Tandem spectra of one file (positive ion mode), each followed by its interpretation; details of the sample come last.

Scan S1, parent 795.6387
59.0613|11 C2H7N2+, 60.0817|4, 71.0738|4, 86.0972|53 C5H12N+, 91.9291|5
104.1077|3, 125.0003|10, 132.1387|42 C7H18NO+, 133.1428|4, 146.9821|24 C2H5NaO4P+
184.0738|100, 185.0778|3, 250.2537|5 C17H32N+, 612.5704|29, 613.5770|8
736.5610|18 C41H80NNaO6P+ (loss of C3H9N), 737.5698|4, 795.6351|38 C44H89N2NaO6P+ precursor
Annotation: Tentative composition C44H89N2NaO6P+. Elutes at 13.8 min.

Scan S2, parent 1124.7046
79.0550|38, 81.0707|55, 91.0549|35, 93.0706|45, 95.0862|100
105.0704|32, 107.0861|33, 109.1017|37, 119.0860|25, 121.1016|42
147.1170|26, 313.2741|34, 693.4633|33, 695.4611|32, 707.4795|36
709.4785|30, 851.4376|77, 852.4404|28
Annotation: Low-mass fragments fit 147.1170 C11H15+, 121.1016 C9H13+, 119.0860 C9H11+, 109.1017 C8H13+, 107.0861 C8H11+, 105.0704 C8H9+, 95.0862 C7H11+, 93.0706 C7H9+, 91.0549 C7H7+, 81.0707 C6H9+, 79.0550 C6H7+. No formula scored well. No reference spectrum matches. Elutes at 13.8 min.

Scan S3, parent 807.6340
59.0613|72 C2H7N2+, 60.0816|6 C3H10N+, 67.0550|7 C5H7+, 69.0708|6 C5H9+, 71.0737|4
81.0705|9 C6H9+, 86.0971|45 C5H12N+, 88.1129|11 C5H14N+, 95.0862|7 C7H11+, 125.0002|11
146.9821|37, 184.0737|100, 185.0774|7, 385.3463|6, 624.5717|18
625.5696|6, 748.5682|9 C42H80NNaO6P+ (loss of C3H9N), 807.6401|19 C45H89N2NaO6P+ precursor
Annotation: Tentative composition C45H89N2NaO6P+. Elutes at 13.8 min.

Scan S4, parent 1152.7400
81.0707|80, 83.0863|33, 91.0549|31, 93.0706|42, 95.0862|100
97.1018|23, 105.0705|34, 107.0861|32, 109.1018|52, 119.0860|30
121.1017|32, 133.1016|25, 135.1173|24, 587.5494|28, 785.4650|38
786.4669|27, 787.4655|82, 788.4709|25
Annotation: Low-mass fragments fit 135.1173 C10H15+, 133.1016 C10H13+, 121.1017 C9H13+, 119.0860 C9H11+, 109.1018 C8H13+, 107.0861 C8H11+, 105.0705 C8H9+, 97.1018 C7H13+, 95.0862 C7H11+, 93.0706 C7H9+, 91.0549 C7H7+, 83.0863 C6H11+, 81.0707 C6H9+. No formula scored well. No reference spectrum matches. Elutes at 13.9 min.

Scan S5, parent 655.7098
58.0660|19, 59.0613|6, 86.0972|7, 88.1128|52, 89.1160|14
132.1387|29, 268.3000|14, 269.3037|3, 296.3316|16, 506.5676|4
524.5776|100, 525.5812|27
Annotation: Low-mass fragments fit 132.1387 C7H18NO+, 88.1128 C5H14N+, 86.0972 C5H12N+, 59.0613 C2H7N2+, 58.0660 C3H8N+. No formula scored well. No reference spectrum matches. Elutes at 13.9 min.

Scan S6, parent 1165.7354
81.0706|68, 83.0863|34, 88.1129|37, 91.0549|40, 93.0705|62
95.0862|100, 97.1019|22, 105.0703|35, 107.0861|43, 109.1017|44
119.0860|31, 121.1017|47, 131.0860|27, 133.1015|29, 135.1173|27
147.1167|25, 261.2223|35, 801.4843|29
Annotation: Low-mass fragments fit 135.1173 C10H15+, 133.1015 C10H13+, 131.0860 C10H11+, 121.1017 C9H13+, 119.0860 C9H11+, 109.1017 C8H13+, 107.0861 C8H11+, 105.0703 C8H9+, 97.1019 C7H13+, 95.0862 C7H11+, 93.0705 C7H9+, 91.0549 C7H7+, 88.1129 C5H14N+, 83.0863 C6H11+, 81.0706 C6H9+. No formula scored well. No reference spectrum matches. Elutes at 13.9 min.

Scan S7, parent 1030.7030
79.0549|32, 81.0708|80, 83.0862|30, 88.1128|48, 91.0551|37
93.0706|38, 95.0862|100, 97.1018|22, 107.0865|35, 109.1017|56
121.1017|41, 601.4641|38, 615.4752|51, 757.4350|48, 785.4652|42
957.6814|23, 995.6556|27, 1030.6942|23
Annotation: Low-mass fragments fit 121.1017 C9H13+, 109.1017 C8H13+, 107.0865 C8H11+, 97.1018 C7H13+, 95.0862 C7H11+, 93.0706 C7H9+, 91.0551 C7H7+, 88.1128 C5H14N+, 83.0862 C6H11+, 81.0708 C6H9+, 79.0549 C6H7+. No formula scored well. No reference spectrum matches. Elutes at 13.9 min.

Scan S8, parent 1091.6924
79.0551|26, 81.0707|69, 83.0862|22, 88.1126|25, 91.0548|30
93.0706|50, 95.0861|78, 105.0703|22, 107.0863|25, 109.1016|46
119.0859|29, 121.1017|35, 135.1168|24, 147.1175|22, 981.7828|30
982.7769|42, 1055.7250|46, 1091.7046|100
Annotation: Precursor loses HCl to 1055.7250. Low-mass fragments fit 147.1175 C11H15+, 121.1017 C9H13+, 119.0859 C9H11+, 109.1016 C8H13+, 107.0863 C8H11+, 105.0703 C8H9+, 95.0861 C7H11+, 93.0706 C7H9+, 91.0548 C7H7+, 88.1126 C5H14N+, 83.0862 C6H11+, 81.0707 C6H9+, 79.0551 C6H7+. No formula scored well. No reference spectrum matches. Elutes at 13.9 min.

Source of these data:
Organism or sample type: Homo sapiens
Instrument: Q-Exactive
Preparation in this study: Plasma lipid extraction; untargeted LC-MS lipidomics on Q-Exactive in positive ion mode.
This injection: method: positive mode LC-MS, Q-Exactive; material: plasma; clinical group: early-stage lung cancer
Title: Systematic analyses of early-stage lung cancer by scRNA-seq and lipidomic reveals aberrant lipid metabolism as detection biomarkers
